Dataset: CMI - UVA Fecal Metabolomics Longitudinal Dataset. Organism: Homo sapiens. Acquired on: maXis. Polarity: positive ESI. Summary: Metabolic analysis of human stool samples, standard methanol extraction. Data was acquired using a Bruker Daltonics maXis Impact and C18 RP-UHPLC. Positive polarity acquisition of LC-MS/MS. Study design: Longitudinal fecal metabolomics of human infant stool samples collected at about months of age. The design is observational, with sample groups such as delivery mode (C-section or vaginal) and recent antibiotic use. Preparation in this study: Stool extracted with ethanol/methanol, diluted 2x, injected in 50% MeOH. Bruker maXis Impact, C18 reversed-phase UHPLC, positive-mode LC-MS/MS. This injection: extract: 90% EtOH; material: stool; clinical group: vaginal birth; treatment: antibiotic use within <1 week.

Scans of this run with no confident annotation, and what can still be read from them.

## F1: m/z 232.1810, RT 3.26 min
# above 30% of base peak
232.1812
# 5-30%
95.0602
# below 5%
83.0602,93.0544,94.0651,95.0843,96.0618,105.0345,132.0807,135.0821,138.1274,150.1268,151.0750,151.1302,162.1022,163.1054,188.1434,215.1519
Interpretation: Likely formula C14H21N3 ([M+H]+, ion C14H22N3+). Confidence 0.82.
Peaks:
83.0602: C4H7N2+
94.0651: C6H8N+
95.0602: C5H7N2+
132.0807: C9H10N+
138.1274: C9H16N+
150.1268: C10H16N+
162.1022: C9H12N3+
188.1434: C13H18N+
232.1812: precursor

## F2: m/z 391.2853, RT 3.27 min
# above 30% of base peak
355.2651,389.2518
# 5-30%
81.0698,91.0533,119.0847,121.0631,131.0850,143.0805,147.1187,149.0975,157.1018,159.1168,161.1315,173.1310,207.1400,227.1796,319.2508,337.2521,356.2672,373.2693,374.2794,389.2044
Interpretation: Ion formula C24H39O4+; adduct and structure open.

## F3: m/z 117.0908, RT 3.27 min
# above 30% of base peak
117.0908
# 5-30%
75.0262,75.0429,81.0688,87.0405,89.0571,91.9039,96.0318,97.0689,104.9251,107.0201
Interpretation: Ion formula C6H13O2+; adduct and structure open. This scan alone may not settle the call.

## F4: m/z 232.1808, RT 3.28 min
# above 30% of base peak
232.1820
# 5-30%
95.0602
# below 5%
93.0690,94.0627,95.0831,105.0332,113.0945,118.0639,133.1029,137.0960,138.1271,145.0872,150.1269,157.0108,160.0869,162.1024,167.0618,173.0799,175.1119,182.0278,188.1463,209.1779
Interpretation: By mass alone: 162.1024 C9H12N3+, 160.0869 C9H10N3+, 138.1271 C9H16N+, 95.0602 C5H7N2+. No confident formula. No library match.

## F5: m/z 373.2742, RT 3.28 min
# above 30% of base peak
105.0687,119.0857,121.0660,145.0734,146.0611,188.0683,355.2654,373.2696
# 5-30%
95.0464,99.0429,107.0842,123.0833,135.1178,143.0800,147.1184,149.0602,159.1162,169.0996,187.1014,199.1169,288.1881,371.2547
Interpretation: Ion formula C24H37O3+; adduct and structure open. This scan alone may not settle the call.

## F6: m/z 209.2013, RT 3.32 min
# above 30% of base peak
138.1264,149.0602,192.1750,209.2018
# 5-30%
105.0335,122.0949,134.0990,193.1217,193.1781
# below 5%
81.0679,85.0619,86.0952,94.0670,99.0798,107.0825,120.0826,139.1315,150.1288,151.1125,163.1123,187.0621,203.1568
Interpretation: Best ion formula, uncertain: C13H25N2+. This spectrum alone may not be enough to confirm it.

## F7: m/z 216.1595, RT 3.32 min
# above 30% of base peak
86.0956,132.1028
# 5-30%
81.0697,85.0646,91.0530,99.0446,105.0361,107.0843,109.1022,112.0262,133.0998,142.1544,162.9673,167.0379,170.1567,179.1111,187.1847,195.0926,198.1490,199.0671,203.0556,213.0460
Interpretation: Likely formula C11H21NO3 ([M+H]+, ion C11H22NO3+).

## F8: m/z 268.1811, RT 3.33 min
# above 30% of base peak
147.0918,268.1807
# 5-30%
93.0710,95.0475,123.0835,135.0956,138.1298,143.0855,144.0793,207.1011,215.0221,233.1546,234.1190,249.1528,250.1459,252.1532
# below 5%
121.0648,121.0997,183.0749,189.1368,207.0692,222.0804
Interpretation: Tentatively Auramine, CN(C)c1ccc(C(N)=C2C=CC(=[N+](C)C)C=C2)cc1 (C17H22N3, [M]+).

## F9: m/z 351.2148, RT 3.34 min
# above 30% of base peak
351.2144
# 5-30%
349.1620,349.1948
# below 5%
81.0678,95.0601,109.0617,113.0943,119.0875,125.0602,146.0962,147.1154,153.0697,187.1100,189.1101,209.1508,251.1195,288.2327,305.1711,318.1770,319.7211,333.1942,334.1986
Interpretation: Best ion formula, uncertain: C18H32NaO5+. This scan alone may not settle the call.

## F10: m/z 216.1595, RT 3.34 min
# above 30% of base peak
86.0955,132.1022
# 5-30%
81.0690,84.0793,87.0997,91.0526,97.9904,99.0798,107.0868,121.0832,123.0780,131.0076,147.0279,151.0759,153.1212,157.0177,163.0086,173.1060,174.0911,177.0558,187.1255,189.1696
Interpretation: Likely formula C11H21NO3 ([M+H]+, ion C11H22NO3+).

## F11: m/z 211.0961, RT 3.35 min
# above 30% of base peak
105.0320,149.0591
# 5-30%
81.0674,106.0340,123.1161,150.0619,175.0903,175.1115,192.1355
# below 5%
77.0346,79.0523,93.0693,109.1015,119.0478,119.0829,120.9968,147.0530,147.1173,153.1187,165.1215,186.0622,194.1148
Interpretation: Best ion formula, uncertain: C11H15O4+. Confidence 0.58.
Chance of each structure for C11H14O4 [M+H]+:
2-(2-Hydroxyethoxy)ethyl benzoate, O=C(OCCOCCO)c1ccccc1, p=39%
other, p=61%
Peaks:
109.1015: C8H13+
123.1161: C9H15+
149.0591: C9H9O2+

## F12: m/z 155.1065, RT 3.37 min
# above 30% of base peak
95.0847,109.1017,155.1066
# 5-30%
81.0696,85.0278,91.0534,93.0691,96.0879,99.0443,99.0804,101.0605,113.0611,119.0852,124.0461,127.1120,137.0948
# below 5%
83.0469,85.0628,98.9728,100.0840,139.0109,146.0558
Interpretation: Likely formula C9H14O2 ([M+H]+, ion C9H15O2+). Confidence 0.90.
Chance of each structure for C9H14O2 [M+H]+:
5-pent-1-enyloxolan-2-one, CCCC=CC1CCC(=O)O1, p=14%
5-(3-methylbut-1-enyl)oxolan-2-one, CC(C)C=CC1CCC(=O)O1, p=4%
other, p=82%
Peaks:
81.0696: C6H9+
85.0278: C4H5O2+
91.0534: C7H7+
93.0691: C7H9+
95.0847: C7H11+
99.0443: C5H7O2+
99.0804: C6H11O+
101.0605: C5H9O2+
109.1017: C8H13+
119.0852: C9H11+
127.1120: C8H15O+
155.1066: precursor

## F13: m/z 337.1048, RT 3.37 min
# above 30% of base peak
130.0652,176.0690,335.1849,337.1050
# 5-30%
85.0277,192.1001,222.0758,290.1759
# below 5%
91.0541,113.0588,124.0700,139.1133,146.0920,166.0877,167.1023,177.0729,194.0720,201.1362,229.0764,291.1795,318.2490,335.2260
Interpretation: Best ion formula, uncertain: C18H18NaO5+. Another ion of the same compound would help confirm this.

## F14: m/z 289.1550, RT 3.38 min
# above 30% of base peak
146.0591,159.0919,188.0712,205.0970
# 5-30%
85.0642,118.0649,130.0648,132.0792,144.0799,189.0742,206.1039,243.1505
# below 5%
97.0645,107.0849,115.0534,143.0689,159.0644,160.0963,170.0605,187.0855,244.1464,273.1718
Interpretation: [M+H]+ of C16H20N2O3; probably Trp-C5:0, CCCCC(=O)NC(Cc1c[nH]c2ccccc12)C(=O)O or a near isomer. Likely class: Carboxylic acids and derivatives. Confidence 0.88.
Chance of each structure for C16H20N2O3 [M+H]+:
Trp-C5:0, CCCCC(=O)NC(Cc1c[nH]c2ccccc12)C(=O)O, p=18%
3-(1H-indol-3-yl)-2-(3-methylbutanoylamino)propanoic acid, CC(C)CC(=O)NC(Cc1c[nH]c2ccccc12)C(=O)O (in silico), p=9%
N-(2-methylbutanoyl)-tryptophan, CCC(C)C(=O)NC(Cc1c[nH]c2ccccc12)C(=O)O, p=5%
other, p=68%
Peaks:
85.0642: C5H9O+
118.0649: C8H8N+
130.0648: C9H8N+
144.0799: C10H10N+
146.0591: C9H8NO+
159.0919: C10H11N2+
170.0605: C11H8NO+
188.0712: C11H10NO2+
205.0970: C11H13N2O2+

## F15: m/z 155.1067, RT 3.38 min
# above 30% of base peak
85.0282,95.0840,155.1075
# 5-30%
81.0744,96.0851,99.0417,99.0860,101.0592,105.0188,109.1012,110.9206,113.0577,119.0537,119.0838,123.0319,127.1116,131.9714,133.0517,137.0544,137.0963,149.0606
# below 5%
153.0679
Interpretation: Ion formula C9H15O2+; adduct and structure open. This scan alone may not settle the call.

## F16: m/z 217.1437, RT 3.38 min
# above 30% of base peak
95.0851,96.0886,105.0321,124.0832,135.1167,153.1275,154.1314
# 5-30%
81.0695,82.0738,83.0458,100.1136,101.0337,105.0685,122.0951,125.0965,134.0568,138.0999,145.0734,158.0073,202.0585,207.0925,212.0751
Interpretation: Mass differences fit CH2O2 + H2O to 153.1275. By mass alone: 153.1275 C10H17O+, 95.0851 C7H11+, 81.0695 C6H9+. No confident formula. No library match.

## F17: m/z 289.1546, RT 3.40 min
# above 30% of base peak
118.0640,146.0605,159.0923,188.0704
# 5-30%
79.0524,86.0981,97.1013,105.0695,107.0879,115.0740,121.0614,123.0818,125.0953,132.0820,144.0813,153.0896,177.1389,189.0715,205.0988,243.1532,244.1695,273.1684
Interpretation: [M+H]+ of C16H20N2O3; probably Trp-C5:0, CCCCC(=O)NC(Cc1c[nH]c2ccccc12)C(=O)O or a near isomer. Confidence 0.74.
Chance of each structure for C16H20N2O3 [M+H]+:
Trp-C5:0, CCCCC(=O)NC(Cc1c[nH]c2ccccc12)C(=O)O, p=21%
3-(1H-indol-3-yl)-2-(3-methylbutanoylamino)propanoic acid, CC(C)CC(=O)NC(Cc1c[nH]c2ccccc12)C(=O)O (in silico), p=4%
CC(C)(C)C(=O)NC(Cc1c[nH]c2ccccc12)C(=O)O, p=3%
N-(2-methylbutanoyl)-tryptophan, CCC(C)C(=O)NC(Cc1c[nH]c2ccccc12)C(=O)O, p=3%
other, p=69%
Peaks:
97.1013: C7H13+
105.0695: C8H9+
118.0640: C8H8N+
121.0614: C3H9N2O3+
125.0953: C8H13O+
144.0813: C10H10N+
146.0605: C9H8NO+
159.0923: C10H11N2+
177.1389: C11H17N2+
188.0704: C11H10NO2+

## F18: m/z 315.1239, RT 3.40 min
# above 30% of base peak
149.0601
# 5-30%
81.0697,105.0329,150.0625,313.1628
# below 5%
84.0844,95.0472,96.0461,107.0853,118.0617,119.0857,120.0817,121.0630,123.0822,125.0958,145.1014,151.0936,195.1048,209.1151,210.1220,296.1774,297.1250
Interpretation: [M+H]+ of C18H18O5; probably Diethylene glycol dibenzoate, O=C(OCCOCCOC(=O)c1ccccc1)c1ccccc1 or a near isomer. Confidence 0.83.
Chance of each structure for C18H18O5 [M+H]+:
Diethylene glycol dibenzoate, O=C(OCCOCCOC(=O)c1ccccc1)c1ccccc1, p=43%
other, p=57%
Peaks:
81.0697: C6H9+
105.0329: C7H5O+
149.0601: C9H9O2+

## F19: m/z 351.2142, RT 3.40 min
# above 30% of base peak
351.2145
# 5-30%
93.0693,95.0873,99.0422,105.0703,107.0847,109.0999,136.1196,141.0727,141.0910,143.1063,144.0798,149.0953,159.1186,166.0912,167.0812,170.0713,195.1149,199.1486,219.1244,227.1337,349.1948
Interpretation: Best ion formula, uncertain: C18H32NaO5+. This scan alone may not settle the call.

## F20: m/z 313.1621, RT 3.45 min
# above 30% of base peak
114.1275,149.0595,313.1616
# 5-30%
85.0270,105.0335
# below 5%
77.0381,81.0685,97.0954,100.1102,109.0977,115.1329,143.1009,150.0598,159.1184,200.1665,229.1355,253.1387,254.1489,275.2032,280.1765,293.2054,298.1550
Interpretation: Ion formula C14H26NaO6+; adduct and structure open. Another ion of the same compound would help confirm this.

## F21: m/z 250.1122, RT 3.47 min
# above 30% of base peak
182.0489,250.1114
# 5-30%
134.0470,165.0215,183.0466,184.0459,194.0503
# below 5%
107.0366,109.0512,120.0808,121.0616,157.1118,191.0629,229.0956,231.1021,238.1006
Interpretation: Best ion formula, uncertain: C11H16N5S+. This scan alone may not settle the call. Confidence 0.73.
Peaks:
182.0489: C6H8N5S+
250.1114: precursor

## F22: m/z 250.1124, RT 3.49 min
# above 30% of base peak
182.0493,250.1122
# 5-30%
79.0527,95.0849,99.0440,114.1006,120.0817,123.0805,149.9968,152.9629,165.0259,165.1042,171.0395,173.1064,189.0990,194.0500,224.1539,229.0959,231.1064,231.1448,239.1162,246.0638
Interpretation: Ion formula C11H16N5S+; adduct and structure open. This scan alone may not settle the call.
